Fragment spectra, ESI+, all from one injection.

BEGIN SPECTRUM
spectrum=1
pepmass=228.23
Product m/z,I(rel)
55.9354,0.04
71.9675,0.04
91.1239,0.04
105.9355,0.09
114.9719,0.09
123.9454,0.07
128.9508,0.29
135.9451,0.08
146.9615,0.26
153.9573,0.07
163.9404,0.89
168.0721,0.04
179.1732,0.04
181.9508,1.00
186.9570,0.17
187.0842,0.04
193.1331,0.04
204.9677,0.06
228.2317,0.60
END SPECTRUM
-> Likely inorganic or metal-containing ion. Elutes at 38.8 min.

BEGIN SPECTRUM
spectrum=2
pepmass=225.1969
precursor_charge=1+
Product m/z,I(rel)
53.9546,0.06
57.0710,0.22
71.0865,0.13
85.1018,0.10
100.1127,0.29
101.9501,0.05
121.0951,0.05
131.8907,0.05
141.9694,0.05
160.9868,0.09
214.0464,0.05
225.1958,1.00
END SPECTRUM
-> Small ions: 100.1127 C6H14N+, 85.1018 C6H13+, 71.0865 C5H11+, 57.0710 C4H9+. Formula: undetermined. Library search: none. Elutes at 39.5 min.

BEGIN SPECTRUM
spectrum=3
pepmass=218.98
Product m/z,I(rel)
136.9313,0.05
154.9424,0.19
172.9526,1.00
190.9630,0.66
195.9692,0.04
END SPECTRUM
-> Likely inorganic or metal-containing ion. Elutes at 39.9 min.

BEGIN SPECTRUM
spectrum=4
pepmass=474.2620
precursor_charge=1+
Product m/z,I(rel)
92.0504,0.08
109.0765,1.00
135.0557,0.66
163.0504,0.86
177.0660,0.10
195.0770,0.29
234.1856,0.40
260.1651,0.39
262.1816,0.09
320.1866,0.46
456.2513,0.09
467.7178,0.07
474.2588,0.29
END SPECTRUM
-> Small ions: 109.0765 C6H9N2+, 92.0504 C6H6N+. Formula: undetermined. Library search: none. Elutes at 40.1 min.

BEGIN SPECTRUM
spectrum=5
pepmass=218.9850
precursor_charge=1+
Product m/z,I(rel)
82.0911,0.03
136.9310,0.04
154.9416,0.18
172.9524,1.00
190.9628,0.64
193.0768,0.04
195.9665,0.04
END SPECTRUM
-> Likely inorganic or metal-containing ion. Elutes at 40.6 min.

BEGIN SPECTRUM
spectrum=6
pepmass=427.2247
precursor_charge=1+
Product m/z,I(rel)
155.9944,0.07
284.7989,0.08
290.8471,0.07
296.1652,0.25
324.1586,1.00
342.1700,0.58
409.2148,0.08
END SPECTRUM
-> Formula: undetermined. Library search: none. Elutes at 41.3 min.

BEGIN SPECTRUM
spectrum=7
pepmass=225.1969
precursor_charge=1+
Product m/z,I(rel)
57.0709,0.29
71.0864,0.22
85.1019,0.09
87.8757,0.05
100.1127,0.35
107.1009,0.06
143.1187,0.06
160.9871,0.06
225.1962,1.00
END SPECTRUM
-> Small ions: 100.1127 C6H14N+, 85.1019 C6H13+, 71.0864 C5H11+, 57.0709 C4H9+. Formula: undetermined. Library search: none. Elutes at 41.4 min.

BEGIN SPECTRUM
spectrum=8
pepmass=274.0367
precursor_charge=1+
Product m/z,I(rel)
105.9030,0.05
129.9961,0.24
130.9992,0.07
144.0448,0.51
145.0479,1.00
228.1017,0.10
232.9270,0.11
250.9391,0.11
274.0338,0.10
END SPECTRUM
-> Tentative composition C13H9N2O3S+. The selected precursor is its M+1 isotope peak. Elutes at 41.4 min.

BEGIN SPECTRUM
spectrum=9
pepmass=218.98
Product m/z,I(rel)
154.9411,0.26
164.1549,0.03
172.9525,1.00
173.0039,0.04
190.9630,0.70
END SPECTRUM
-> Likely inorganic or metal-containing ion. Elutes at 41.7 min.

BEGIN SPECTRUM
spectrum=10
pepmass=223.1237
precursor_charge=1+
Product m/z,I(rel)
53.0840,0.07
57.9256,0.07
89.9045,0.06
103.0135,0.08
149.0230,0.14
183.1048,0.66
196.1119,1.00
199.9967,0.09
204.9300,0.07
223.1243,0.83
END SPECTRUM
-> Formula: undetermined. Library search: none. Elutes at 41.7 min.

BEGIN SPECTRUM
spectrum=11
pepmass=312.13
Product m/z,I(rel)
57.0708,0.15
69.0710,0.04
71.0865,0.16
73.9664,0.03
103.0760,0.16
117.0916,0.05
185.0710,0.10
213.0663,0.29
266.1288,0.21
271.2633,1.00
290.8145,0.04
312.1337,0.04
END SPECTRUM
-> Small ions: 71.0865 C5H11+, 57.0708 C4H9+. Formula: undetermined. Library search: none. Elutes at 42.0 min.

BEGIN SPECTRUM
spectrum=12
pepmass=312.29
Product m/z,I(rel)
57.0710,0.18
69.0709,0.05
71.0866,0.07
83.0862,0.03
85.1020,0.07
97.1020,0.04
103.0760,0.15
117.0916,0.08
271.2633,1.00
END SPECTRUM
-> Small ions: 85.1020 C6H13+, 71.0866 C5H11+, 69.0709 C5H9+, 57.0710 C4H9+. Formula: undetermined. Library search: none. Elutes at 43.2 min.

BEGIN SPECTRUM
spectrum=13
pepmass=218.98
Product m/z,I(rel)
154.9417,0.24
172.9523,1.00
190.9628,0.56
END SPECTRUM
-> Likely inorganic or metal-containing ion. Elutes at 43.2 min.

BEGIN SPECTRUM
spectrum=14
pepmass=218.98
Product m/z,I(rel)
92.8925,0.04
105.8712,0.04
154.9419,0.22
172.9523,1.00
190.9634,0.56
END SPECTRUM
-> Likely inorganic or metal-containing ion. Elutes at 43.7 min.

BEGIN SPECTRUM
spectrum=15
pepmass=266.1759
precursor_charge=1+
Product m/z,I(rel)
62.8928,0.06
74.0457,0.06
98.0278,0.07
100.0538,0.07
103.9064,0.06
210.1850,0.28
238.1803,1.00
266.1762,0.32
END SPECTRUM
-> Formula: undetermined. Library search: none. Elutes at 44.7 min.

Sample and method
Source: Streptomyces coelicolor
Instrument: Diones UltiMate 3000
Study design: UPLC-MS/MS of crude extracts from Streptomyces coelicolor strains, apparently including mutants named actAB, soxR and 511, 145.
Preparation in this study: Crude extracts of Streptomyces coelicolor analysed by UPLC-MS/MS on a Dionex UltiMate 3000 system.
Study: Streptomyces data August 2019
